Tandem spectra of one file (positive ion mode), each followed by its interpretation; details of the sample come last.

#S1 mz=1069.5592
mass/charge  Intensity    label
127.038      7            C6H7O3+
141.018      7            C6H5O4+
145.049      25           C6H9O4+
217.195      9            C16H25+
405.350      20           C30H45+
406.355      7
423.362      100          C30H47O+
424.365      32
567.404      13
599.395      10           C29H59O12+
ID: [M+H]+ of C54H84O21; probably Soyasaponin bg, CC1=C(O)C(=O)CC(OC2CC(C)(C)CC3C4=CCC5C6(C)CCC(OC7OC(C(=O)O)C(O)C(O)C7OC7OC(CO)C(O)C(O)C7OC7OC(C)C(O)C(O)C7O)C(C)(CO)C6CCC5(C)C4(C)CCC23C)O1 or a near isomer. tR 5.6 min.
Chance of each structure for C54H84O21 [M+H]+: Soyasaponin bg, CC1=C(O)C(=O)CC(OC2CC(C)(C)CC3C4=CCC5C6(C)CCC(OC7OC(C(=O)O)C(O)C(O)C7OC7OC(CO)C(O)C(O)C7OC7OC(C)C(O)C(O)C7O)C(C)(CO)C6CCC5(C)C4(C)CCC23C)O1: 72% | other: 28%

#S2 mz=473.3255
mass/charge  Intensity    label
107.088      25
149.132      37           C11H17+
157.101      25
159.115      32           C12H15+
173.131      34           C13H17+
175.145      24
177.163      100          C13H21+
219.137      33           C14H19O2+
243.139      24
261.147      22           C16H21O3+
ID: Likely formula C29H44O5 ([M+H]+, ion C29H45O5+). tR 6.0 min.

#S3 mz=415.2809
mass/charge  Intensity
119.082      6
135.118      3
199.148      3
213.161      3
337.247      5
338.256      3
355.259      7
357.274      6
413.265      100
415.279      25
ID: Ion formula C24H40NaO4+; adduct and structure open. tR 6.0 min.

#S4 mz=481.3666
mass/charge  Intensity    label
95.085       21           C7H11+
109.100      18           C8H13+
163.147      48           C12H19+
175.149      25
177.163      26           C13H21+
189.162      32           C14H21+
203.178      32           C15H23+
423.361      58           C30H47O+ (loss of H3NaO2)
441.374      23
481.365      100          C30H50NaO3+ precursor
ID: Likely formula C30H50O3 ([M+Na]+, ion C30H50NaO3+). tR 7.3 min.

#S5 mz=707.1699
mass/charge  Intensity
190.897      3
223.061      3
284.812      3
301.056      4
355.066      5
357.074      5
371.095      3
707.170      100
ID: Reads as siloxane background ion. This scan alone may not settle the call. tR 9.6 min.

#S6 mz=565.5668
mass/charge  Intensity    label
281.294      18           C18H37N2+
282.279      95           C18H36NO+
283.280      18
299.303      20           C18H39N2O+
309.324      19           C20H41N2+
310.310      100          C20H40NO+
311.313      22
327.337      20           C20H43N2O+
328.339      5
565.565      7            C36H73N2O2+ precursor
ID: [M+H]+ of C36H72N2O2; probably N-[2-(hexadecanoylamino)ethyl]octadecanamide, CCCCCCCCCCCCCCCCCC(=O)NCCNC(=O)CCCCCCCCCCCCCCC or a near isomer. Likely class: Fatty Acyls. tR 9.6 min.
Chance of each structure for C36H72N2O2 [M+H]+: N-[2-(hexadecanoylamino)ethyl]octadecanamide, CCCCCCCCCCCCCCCCCC(=O)NCCNC(=O)CCCCCCCCCCCCCCC: 73% | other: 27%

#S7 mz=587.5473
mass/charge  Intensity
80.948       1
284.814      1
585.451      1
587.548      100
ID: Ion formula C36H72N2NaO2+; adduct and structure open. Another ion of the same compound would help confirm this. tR 9.7 min.

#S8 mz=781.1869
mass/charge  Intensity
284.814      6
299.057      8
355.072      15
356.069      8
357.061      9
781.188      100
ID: Reads as siloxane background ion. This scan alone may not settle the call. tR 10.0 min.

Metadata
Organism: Mus musculus
Instrument: maXis
Study design: Mice expressing Cre in ChAT or TH neurons were given DREADD stimulation or control injections, and fecal pellets (before and after injection) and cecal content were profiled by metabolomics. The design compares activated versus control mice, across time and gut site.
Treatment: DREADD stimulation
Material: fecal pellet
Time: pre-injection day 1
Latitude and longitude as deposited: 34.15 N, 118.14 W
Genotype: ChAT-Cre
Extract: 50% methanol
Method: C18 UHPLC maXis positive
Dataset: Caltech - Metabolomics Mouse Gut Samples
